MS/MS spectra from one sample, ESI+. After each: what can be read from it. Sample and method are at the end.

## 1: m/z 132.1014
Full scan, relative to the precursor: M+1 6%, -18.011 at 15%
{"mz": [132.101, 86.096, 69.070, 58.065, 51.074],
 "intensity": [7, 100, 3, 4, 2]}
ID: [M+H]+ of C6H13NO2; a weak lead is Isoleucine, CCC(C)C(N)C(=O)O or something close to it. Likely class: Carboxylic acids and derivatives. (p = 0.53). Retention 497 s. CE 35.
Ranked candidates for C6H13NO2 [M+H]+: Isoleucine, CCC(C)C(N)C(=O)O (0.53) | Leucine, CC(C)CC(N)C(=O)O (0.09) | Norleucine, CCCCC(N)C(=O)O (0.03) | other (0.35)
Fragment ions: 86.096 C5H12N+ loss of CH2O2 | 132.101 precursor

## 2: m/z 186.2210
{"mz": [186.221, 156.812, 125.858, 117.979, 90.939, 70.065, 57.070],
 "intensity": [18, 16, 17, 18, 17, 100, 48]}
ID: The ion is C12H28N+. Retention 503 s. CE 35.

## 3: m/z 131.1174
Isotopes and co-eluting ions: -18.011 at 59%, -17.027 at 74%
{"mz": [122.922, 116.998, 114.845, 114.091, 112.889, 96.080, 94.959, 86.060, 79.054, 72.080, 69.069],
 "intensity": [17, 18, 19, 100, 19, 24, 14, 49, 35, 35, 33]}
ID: [M+H]+ of C6H14N2O; best candidate, uncertain: epsilon-aminocaproamide, NCCCCCC(N)=O. (p = 0.52). Retention 502 s. CE 35.
Ranked candidates for C6H14N2O [M+H]+: epsilon-aminocaproamide, NCCCCCC(N)=O (0.52) | other (0.48)
Fragment ions: 69.069 C5H9+ loss of CH6N2O | 72.080 C4H10N+ loss of C2H5NO | 86.060 C4H8NO+ loss of C2H7N | 96.080 C6H10N+ loss of H2O + NH3 | 114.091 C6H12NO+ loss of NH3

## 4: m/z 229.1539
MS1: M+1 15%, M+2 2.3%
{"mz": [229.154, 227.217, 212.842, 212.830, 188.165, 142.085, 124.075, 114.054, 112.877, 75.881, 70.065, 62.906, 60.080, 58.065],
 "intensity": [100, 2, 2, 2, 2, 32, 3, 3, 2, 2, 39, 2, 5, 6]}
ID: [M]+ of C11H21N2O3; best candidate, uncertain: Tmap, CC(C(=O)N1CCCC1C(=O)[O-])[N+](C)(C)C. Likely class: Carboxylic acids and derivatives. (p = 0.69). Retention 501 s. CE 35.
Ranked candidates for C11H20N2O3 [M]+: Tmap, CC(C(=O)N1CCCC1C(=O)[O-])[N+](C)(C)C (0.69) | other (0.31)
Fragment ions: 58.065 C3H8N+ | 60.080 C3H10N+ | 70.065 C4H8N+ | 114.054 C5H8NO2+ | 124.075 C7H10NO+ | 142.085 C7H12NO2+ loss of C4H9NO | 229.154 precursor

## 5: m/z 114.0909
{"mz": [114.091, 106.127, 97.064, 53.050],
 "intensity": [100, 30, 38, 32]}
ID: The ion is C6H12NO+. The spectrum may be mixed. Retention 502 s. CE 35.

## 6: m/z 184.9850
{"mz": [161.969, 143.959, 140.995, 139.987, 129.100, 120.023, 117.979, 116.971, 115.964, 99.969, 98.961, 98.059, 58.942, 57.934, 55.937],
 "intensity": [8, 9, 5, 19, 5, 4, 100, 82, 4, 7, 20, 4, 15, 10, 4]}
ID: Likely inorganic or metal-containing ion. (p = 0.80). Retention 499 s. CE 35.

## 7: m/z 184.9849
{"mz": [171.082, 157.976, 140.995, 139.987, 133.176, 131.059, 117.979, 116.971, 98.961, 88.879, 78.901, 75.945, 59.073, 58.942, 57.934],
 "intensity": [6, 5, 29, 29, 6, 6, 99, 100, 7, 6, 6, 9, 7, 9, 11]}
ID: Likely inorganic or metal-containing ion. (p = 0.80). Retention 502 s. CE 35.

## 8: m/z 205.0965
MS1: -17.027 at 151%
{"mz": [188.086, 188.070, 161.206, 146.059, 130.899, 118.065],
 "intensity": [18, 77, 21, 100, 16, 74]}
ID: [M+H]+ of C11H12N2O2, probably Tryptophan, NC(Cc1c[nH]c2ccccc12)C(=O)O. (p = 0.71). Retention 497 s. CE 35.
Ranked candidates for C11H12N2O2 [M+H]+: Tryptophan, NC(Cc1c[nH]c2ccccc12)C(=O)O (0.71) | other (0.29)
Fragment ions: 118.065 C8H8N+ (piece *c1c[nH]c2ccccc12) | 146.059 C9H8NO+ loss of C2H5NO | 188.070 C11H10NO2+ loss of NH3

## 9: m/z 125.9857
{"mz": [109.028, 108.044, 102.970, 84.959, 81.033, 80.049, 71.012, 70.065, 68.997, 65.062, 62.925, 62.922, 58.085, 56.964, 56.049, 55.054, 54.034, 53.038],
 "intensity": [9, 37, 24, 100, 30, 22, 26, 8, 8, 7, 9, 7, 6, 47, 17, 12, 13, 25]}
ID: Unassigned. The spectrum may be mixed. Retention 502 s. CE 35.

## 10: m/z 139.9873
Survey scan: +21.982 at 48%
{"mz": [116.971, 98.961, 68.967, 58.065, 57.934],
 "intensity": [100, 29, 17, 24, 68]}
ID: Likely inorganic or metal-containing ion. (p = 0.80). Retention 495 s. CE 35.

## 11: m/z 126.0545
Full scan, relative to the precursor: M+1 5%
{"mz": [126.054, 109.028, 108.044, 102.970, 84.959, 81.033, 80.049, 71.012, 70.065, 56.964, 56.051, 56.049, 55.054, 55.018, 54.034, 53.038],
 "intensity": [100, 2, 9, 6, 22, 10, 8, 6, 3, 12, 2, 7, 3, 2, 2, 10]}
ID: C6H8NO2+; most likely C6H7NO2 as [M+H]+. No structure assigned. (p = 0.80). Retention 501 s. CE 35.
Ranked candidates for C6H7NO2 [M+H]+: 7-methyl-4H-1,4-oxazepin-5-one, CC1=CC(=O)NC=CO1 (0.09) | 2-methyl-4H-1,4-oxazepin-5-one, CC1=CNC(=O)C=CO1 (0.06) | Cc1occc(=O)c1N (in silico) (0.04) | 2-methyl-1,4-oxazepin-6-ol, CC1=CN=CC(O)=CO1 (0.03) | Cc1c(N)occc1=O (in silico) (0.03) | other (0.75)
Fragment ions: 53.038 C4H5+ loss of C2H3NO2 | 54.034 C3H4N+ loss of C3H4O2 | 55.018 C3H3O+ loss of C3H5NO | 55.054 C4H7+ loss of C2HNO2 | 56.049 C3H6N+ loss of C3H2O2 | 70.065 C4H8N+ loss of C2O2 | 71.012 C3H3O2+ loss of C3H5N | 80.049 C5H6N+ loss of CH2O2 | 81.033 C5H5O+ loss of CH3NO | 108.044 C6H6NO+ loss of H2O | 109.028 C6H5O2+ loss of NH3 | 126.054 precursor

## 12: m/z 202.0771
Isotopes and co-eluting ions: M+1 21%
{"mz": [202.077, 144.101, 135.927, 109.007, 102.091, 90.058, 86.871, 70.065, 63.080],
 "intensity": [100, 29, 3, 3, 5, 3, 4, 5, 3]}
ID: No confident match or formula. Retention 499 s. CE 35.

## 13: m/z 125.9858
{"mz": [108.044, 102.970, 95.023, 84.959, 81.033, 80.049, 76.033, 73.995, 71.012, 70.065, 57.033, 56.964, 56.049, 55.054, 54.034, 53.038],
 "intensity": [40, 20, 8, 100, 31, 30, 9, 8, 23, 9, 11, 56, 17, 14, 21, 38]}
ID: No annotation. The spectrum may be mixed. Retention 498 s. CE 35.

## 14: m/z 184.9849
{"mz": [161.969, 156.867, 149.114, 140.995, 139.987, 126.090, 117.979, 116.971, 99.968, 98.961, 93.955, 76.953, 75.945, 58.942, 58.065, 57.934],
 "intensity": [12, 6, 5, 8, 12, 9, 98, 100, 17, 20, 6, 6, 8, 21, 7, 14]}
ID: Likely inorganic or metal-containing ion. (p = 0.80). Retention 496 s. CE 35.

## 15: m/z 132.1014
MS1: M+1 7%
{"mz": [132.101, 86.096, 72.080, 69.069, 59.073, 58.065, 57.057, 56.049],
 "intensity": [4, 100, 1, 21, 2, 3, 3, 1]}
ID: [M+H]+ of C6H13NO2; a weak lead is Isoleucine, CCC(C)C(N)C(=O)O or something close to it. Likely class: Carboxylic acids and derivatives. (p = 0.53). Retention 501 s. CE 35.
Ranked candidates for C6H13NO2 [M+H]+: Isoleucine, CCC(C)C(N)C(=O)O (0.53) | Leucine, CC(C)CC(N)C(=O)O (0.09) | Norleucine, CCCCC(N)C(=O)O (0.03) | other (0.35)
Fragment ions: 69.069 C5H9+ loss of CH5NO2 | 86.096 C5H12N+ loss of CH2O2 | 132.101 precursor

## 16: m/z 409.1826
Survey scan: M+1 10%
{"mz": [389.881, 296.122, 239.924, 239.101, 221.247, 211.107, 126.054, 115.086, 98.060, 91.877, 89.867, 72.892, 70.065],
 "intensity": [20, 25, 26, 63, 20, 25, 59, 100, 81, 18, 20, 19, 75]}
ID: Tentative composition C17H30KN4O5+. Another ion of the same compound would help confirm this. (p = 0.57). Retention 495 s. CE 35.
Fragment ions: 70.065 C4H8N+ | 98.060 C5H8NO+ | 115.086 C5H11N2O+ | 126.054 C6H8NO2+ | 211.107 C10H15N2O3+ | 239.101 C11H15N2O4+ | 296.122 C13H18N3O5+

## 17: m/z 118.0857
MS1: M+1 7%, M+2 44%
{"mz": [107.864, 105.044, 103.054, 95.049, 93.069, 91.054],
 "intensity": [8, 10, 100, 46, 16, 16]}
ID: The ion is C5H12NO2+. Some main peaks are unassigned, so the spectrum may be mixed. Retention 496 s. CE 35.

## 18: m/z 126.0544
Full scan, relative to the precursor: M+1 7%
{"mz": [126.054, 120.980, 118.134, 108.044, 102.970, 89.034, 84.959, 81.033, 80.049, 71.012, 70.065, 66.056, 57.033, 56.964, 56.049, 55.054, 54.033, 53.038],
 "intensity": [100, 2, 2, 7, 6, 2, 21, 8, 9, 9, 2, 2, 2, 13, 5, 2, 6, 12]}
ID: C6H8NO2+; most likely C6H7NO2 as [M+H]+. No structure assigned. (p = 0.80). Retention 498 s. CE 35.
Ranked candidates for C6H7NO2 [M+H]+: 7-methyl-4H-1,4-oxazepin-5-one, CC1=CC(=O)NC=CO1 (0.09) | 2-methyl-4H-1,4-oxazepin-5-one, CC1=CNC(=O)C=CO1 (0.06) | Cc1occc(=O)c1N (in silico) (0.04) | 2-methyl-1,4-oxazepin-6-ol, CC1=CN=CC(O)=CO1 (0.03) | Cc1c(N)occc1=O (in silico) (0.03) | other (0.75)
Fragment ions: 53.038 C4H5+ loss of C2H3NO2 | 54.033 C3H4N+ loss of C3H4O2 | 55.054 C4H7+ loss of C2HNO2 | 56.049 C3H6N+ loss of C3H2O2 | 57.033 C3H5O+ loss of C3H3NO | 70.065 C4H8N+ loss of C2O2 | 71.012 C3H3O2+ loss of C3H5N | 80.049 C5H6N+ loss of CH2O2 | 81.033 C5H5O+ loss of CH3NO | 108.044 C6H6NO+ loss of H2O | 126.054 precursor

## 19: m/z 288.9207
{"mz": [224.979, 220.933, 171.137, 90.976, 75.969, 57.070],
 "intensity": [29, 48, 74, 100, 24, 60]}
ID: Unassigned. Retention 502 s. CE 35.

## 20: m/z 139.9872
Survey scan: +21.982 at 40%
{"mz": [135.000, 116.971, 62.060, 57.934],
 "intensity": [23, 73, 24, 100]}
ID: Likely inorganic or metal-containing ion. (p = 0.65). Retention 500 s. CE 35.

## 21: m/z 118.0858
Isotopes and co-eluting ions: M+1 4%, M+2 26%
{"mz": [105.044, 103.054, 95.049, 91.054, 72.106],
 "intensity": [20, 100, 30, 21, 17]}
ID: The ion is C5H12NO2+. Some main peaks are unassigned, so the spectrum may be mixed. Retention 499 s. CE 35.

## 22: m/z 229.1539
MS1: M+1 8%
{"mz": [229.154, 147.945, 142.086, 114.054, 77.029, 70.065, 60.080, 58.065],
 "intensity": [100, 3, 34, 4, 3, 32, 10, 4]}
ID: [M]+ of C11H21N2O3; best candidate, uncertain: Tmap, CC(C(=O)N1CCCC1C(=O)[O-])[N+](C)(C)C. Likely class: Carboxylic acids and derivatives. (p = 0.69). Retention 498 s. CE 35.
Ranked candidates for C11H20N2O3 [M]+: Tmap, CC(C(=O)N1CCCC1C(=O)[O-])[N+](C)(C)C (0.69) | other (0.31)
Fragment ions: 58.065 C3H8N+ | 60.080 C3H10N+ | 70.065 C4H8N+ | 114.054 C5H8NO2+ | 142.086 C7H12NO2+ loss of C4H9NO | 229.154 precursor

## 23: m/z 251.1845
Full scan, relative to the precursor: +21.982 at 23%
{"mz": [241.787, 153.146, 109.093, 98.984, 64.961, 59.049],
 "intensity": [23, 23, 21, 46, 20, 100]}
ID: The ion is C12H27O5+. This scan alone may not settle the call. Some main peaks are unassigned, so the spectrum may be mixed. Retention 503 s. CE 35.

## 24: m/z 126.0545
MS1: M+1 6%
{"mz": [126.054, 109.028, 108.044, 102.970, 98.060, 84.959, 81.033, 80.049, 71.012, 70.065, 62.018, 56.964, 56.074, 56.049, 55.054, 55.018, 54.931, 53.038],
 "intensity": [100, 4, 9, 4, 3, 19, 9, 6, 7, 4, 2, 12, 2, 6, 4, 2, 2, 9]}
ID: C6H8NO2+; most likely C6H7NO2 as [M+H]+. No structure assigned. (p = 0.79). Retention 495 s. CE 35.
Ranked candidates for C6H7NO2 [M+H]+: 7-methyl-4H-1,4-oxazepin-5-one, CC1=CC(=O)NC=CO1 (0.09) | 2-methyl-4H-1,4-oxazepin-5-one, CC1=CNC(=O)C=CO1 (0.06) | Cc1occc(=O)c1N (in silico) (0.04) | 2-methyl-1,4-oxazepin-6-ol, CC1=CN=CC(O)=CO1 (0.03) | Cc1c(N)occc1=O (in silico) (0.03) | other (0.75)
Fragment ions: 53.038 C4H5+ loss of C2H3NO2 | 55.018 C3H3O+ loss of C3H5NO | 55.054 C4H7+ loss of C2HNO2 | 56.049 C3H6N+ loss of C3H2O2 | 70.065 C4H8N+ loss of C2O2 | 71.012 C3H3O2+ loss of C3H5N | 80.049 C5H6N+ loss of CH2O2 | 81.033 C5H5O+ loss of CH3NO | 98.060 C5H8NO+ loss of CO | 108.044 C6H6NO+ loss of H2O | 109.028 C6H5O2+ loss of NH3 | 126.054 precursor

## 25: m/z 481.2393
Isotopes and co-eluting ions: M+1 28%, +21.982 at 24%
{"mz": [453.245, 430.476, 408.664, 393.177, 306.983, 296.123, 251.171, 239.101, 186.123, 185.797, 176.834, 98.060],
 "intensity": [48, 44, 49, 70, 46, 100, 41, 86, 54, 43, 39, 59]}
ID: C21H33N6O7+; most likely C21H32N6O7 as [M+H]+. No structure assigned. This scan alone may not settle the call. (p = 0.85). Retention 498 s. CE 35.
Ranked candidates for C21H32N6O7 [M+H]+: CC(NC(=O)C1CCCN1C(=O)CNC(=O)C1CC(O)CN1C(=O)C1CCCN1C=O)C(N)=O (in silico) (0.18) | other (0.82)
Fragment ions: 98.060 C5H8NO+ | 186.123 C8H16N3O2+ | 239.101 C11H15N2O4+ | 296.123 C13H18N3O5+

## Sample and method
Organism: Homo sapiens
Acquired on: Obitrap ID-X Tribrid
Sample metadata: material: tibial bone; method: HILIC, positive ESI, metabolomics; time: 2-10 days (fresh, pre-placement); clinical group: deceased body donor; decomposition stage: Fresh
Title: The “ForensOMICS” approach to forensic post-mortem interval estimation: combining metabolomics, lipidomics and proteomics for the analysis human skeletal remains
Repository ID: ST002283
